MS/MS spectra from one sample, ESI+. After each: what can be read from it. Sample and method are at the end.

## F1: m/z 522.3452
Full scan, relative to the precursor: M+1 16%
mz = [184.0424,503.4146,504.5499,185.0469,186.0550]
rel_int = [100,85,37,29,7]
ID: Ion formula probably C26H51NO7P+. What was isolated is the M+2 isotope of that ion. Elutes at 81.8 min. CE 35.

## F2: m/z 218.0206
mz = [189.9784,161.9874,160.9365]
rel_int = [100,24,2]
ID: Likely inorganic or metal-containing ion. Elutes at 86.0 min. CE 35.

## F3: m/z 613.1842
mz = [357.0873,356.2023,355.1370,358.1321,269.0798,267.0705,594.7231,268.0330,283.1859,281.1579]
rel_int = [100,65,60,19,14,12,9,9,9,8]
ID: Tentative formulas, best first: C30H33N2O10S+, score 0.16. Elutes at 98.1 min. CE 35.

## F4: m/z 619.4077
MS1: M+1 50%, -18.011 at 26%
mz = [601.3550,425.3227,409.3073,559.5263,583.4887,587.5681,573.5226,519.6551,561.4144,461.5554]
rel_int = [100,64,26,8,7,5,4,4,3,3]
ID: Ion formula probably C34H51N8O3+. Some main peaks are unassigned, so the spectrum may be mixed. Elutes at 94.4 min. CE 35.

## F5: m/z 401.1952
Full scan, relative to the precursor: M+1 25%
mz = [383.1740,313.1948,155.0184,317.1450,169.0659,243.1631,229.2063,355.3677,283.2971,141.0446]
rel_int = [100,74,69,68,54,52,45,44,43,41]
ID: Fragments with one fitting formula: 141.0446 C9H5N2+. Elutes at 87.7 min. CE 35.

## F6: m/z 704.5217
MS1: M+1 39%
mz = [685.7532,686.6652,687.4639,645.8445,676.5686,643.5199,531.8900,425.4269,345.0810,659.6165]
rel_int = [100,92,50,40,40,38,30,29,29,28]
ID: Ion formula probably C38H75NO8P+. Some main peaks are unassigned, so the spectrum may be mixed. Elutes at 96.1 min. CE 35.

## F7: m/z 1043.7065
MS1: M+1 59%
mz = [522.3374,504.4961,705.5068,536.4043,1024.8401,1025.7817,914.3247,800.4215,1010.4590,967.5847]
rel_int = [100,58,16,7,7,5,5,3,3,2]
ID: Ion formula probably C52H105N2O14P2+. Another ion of the same compound would help confirm this. Some main peaks are unassigned, so the spectrum may be mixed. Elutes at 90.3 min. CE 35.

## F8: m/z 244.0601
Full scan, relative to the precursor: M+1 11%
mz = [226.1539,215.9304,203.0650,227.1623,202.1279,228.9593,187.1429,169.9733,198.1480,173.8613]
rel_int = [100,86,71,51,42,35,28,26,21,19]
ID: Ion formula probably C13H10NO4+. Another ion of the same compound would help confirm this. Some main peaks are unassigned, so the spectrum may be mixed. Elutes at 82.4 min. CE 35.

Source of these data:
Listed for the study as a whole: Petroselinum crispum, blank sample
Instrument: LTQ-FT (Thermo Fisher Scientific)
This injection: treatment: cultivation shelf grown, 34S labeled; tissue: root; cultivar: Paramount; organism: Petroselinum crispum
Project: LC-MS analysis of parsley
